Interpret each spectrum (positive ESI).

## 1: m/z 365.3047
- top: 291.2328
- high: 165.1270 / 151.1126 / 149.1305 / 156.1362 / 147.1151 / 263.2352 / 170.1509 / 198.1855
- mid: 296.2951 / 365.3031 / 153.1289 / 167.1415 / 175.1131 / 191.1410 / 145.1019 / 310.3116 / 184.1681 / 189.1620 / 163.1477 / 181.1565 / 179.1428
Fragment formulas: 165.1270 C11H17O+, 147.1151 C11H15+. Likely formula C23H40O3 ([M+H]+, ion C23H41O3+). tR 6.2 min.

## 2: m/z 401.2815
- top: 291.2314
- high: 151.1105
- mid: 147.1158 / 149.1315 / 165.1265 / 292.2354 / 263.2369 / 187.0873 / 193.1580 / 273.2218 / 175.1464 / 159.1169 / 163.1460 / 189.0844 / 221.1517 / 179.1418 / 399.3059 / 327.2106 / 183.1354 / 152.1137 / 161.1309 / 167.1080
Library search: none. No confident formula. Fragments with one fitting formula: 165.1265 C11H17O+, 151.1105 C10H15O+, 147.1158 C11H15+. tR 5.3 min.

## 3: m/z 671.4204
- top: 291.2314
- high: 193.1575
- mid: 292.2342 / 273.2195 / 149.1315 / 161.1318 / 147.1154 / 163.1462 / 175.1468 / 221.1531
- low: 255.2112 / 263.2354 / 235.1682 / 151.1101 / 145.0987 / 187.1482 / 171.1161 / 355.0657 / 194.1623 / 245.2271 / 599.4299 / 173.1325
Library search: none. No confident formula. Fragments with one fitting formula: 161.1318 C12H17+, 147.1154 C11H15+. tR 6.4 min.

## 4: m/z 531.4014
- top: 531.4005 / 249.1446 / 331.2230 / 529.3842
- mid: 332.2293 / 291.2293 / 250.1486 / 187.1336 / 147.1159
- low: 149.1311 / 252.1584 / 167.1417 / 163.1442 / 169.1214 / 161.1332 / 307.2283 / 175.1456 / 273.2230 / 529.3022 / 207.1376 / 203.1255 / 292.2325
Best ion formula, uncertain: C31H56NaO5+. This ion alone may not settle the call. (p = 0.87). tR 5.8 min.

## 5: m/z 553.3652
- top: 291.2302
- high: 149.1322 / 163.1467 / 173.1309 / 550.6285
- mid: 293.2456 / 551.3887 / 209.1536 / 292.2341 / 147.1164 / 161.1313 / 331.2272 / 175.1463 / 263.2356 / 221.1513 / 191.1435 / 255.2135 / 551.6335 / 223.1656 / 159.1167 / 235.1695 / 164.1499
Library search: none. No confident formula. Fragments with one fitting formula: 173.1309 C13H17+, 161.1313 C12H17+, 147.1164 C11H15+. tR 5.7 min.

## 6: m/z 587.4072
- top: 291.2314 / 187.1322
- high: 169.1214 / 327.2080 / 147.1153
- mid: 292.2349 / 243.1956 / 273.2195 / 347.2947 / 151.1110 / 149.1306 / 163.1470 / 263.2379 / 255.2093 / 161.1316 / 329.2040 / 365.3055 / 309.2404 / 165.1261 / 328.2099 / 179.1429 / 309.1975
Likely formula C34H60O5 ([M+K]+, ion C34H60KO5+). This ion alone may not settle the call. (p = 0.80). tR 6.2 min.

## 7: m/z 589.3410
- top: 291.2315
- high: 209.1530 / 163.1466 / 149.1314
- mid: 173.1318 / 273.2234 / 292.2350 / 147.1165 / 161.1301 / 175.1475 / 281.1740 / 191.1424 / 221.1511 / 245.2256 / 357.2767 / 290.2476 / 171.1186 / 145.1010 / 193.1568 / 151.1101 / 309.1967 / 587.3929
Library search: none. No confident formula. Fragments with one fitting formula: 173.1318 C13H17+. tR 5.4 min.

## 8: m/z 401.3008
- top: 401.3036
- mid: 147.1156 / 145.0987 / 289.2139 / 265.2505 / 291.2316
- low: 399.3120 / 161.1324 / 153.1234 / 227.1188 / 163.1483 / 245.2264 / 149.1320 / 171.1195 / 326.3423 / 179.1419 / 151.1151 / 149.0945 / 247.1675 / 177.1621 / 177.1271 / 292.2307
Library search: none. No confident formula. Fragments with one fitting formula: 147.1156 C11H15+. tR 5.6 min.

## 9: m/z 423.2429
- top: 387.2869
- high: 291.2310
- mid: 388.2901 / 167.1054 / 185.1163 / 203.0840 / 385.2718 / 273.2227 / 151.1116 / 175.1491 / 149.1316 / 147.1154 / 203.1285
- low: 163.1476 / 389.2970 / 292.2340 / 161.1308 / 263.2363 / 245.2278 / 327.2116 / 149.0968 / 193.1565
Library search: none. No confident formula. Fragments with one fitting formula: 147.1154 C11H15+. tR 5.2 min.

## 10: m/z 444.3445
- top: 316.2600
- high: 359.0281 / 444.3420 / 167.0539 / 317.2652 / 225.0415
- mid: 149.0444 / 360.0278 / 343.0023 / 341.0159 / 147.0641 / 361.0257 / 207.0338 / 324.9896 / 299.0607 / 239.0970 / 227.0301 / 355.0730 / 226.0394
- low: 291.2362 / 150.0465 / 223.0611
Reads as siloxane background ion. (p = 0.95). tR 6.0 min.

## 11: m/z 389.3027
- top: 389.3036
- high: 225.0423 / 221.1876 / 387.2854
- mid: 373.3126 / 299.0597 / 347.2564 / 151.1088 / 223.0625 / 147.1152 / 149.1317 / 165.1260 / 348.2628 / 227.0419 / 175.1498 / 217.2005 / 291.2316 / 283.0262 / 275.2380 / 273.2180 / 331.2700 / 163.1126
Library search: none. No confident formula. Fragments with one fitting formula: 165.1260 C11H17O+. tR 5.6 min.

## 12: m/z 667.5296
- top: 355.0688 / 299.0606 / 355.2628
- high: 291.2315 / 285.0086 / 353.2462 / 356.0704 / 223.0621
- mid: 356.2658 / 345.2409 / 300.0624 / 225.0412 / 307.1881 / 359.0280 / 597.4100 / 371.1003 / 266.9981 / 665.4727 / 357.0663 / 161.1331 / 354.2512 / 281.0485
Best ion formula, uncertain: C43H71O5+. A better scan would help confirm this. Much of the strong signal is not assigned to this ion. tR 6.3 min.

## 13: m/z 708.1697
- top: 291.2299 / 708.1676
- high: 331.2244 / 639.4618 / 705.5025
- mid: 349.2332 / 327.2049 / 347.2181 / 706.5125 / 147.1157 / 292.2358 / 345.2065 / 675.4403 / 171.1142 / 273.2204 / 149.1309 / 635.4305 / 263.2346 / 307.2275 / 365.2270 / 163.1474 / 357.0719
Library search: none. No confident formula. Fragments with one fitting formula: 147.1157 C11H15+. tR 6.1 min.

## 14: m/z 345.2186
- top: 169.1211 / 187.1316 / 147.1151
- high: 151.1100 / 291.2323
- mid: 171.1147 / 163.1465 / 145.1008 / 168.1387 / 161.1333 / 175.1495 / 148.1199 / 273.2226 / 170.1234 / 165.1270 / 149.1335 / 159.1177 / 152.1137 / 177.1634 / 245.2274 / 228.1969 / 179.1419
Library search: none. No confident formula. Fragments with one fitting formula: 169.1211 C10H17O2+, 145.1008 C11H13+. tR 5.5 min.

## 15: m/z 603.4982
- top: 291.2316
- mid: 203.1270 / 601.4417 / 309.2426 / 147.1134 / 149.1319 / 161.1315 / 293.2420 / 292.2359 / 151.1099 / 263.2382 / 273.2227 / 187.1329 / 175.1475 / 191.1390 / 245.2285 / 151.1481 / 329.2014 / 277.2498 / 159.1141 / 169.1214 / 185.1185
Composition C38H67O5+; not identified further. tR 5.8 min.

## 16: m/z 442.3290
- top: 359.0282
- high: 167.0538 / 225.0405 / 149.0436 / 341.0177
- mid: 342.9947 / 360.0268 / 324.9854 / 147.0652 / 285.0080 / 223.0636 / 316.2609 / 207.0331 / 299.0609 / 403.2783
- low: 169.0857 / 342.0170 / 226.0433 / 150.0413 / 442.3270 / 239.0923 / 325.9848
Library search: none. No confident formula. Fragments with one fitting formula: 149.0436 C5H9O5+, 147.0652 C7H7N4+. tR 5.9 min.

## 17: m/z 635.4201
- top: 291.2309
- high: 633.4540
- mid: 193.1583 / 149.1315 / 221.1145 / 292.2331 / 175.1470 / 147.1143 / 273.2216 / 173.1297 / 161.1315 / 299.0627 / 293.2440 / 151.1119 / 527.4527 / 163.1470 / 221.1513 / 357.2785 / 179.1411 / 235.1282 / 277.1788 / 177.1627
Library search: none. No confident formula. Fragments with one fitting formula: 161.1315 C12H17+. tR 6.5 min.

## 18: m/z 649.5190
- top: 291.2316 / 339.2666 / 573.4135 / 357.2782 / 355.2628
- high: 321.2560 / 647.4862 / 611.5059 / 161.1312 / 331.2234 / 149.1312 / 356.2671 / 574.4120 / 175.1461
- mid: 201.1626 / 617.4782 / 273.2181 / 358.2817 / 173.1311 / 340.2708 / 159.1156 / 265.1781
Fragments: 339.2666 C24H35O+, 321.2560 C24H33+. Best ion formula, uncertain: C43H69O4+. tR 6.3 min.

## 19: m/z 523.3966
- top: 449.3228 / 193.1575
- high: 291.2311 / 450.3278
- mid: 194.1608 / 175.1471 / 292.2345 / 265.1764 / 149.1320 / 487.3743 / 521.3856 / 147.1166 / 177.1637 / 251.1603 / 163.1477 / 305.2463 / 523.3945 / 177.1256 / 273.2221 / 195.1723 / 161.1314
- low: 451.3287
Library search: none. No confident formula. Fragments with one fitting formula: 161.1314 C12H17+. tR 6.0 min.

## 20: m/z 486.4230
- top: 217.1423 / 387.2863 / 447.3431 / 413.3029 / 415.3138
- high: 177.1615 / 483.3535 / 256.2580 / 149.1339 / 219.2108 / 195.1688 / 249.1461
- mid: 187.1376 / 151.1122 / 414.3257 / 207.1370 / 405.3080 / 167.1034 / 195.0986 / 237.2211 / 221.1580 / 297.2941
Best ion formula, uncertain: C29H57O5+. What was isolated is the M+1 isotope of that ion. tR 5.8 min.

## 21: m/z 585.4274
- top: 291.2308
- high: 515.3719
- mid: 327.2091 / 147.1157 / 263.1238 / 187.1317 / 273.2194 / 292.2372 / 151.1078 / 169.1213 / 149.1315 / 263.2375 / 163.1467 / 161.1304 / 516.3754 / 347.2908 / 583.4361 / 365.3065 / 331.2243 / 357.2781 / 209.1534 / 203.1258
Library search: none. No confident formula. Fragments with one fitting formula: 169.1213 C10H17O2+, 147.1157 C11H15+. tR 6.1 min.

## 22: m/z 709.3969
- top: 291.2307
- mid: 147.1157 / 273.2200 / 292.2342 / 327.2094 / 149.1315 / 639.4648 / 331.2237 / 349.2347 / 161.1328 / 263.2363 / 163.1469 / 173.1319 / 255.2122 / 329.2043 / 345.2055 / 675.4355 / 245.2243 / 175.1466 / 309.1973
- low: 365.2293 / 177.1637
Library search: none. No confident formula. Fragments with one fitting formula: 173.1319 C13H17+, 147.1157 C11H15+. tR 5.7 min.

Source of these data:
Acquired on: maXis
Run type: standard
Method: LC-MS/MS, maXis Q-ToF, positive mode
Material: synthetic acyl ester mixture with fatty acid C19:2
Data set: Synthetic mixtures of acyl esters
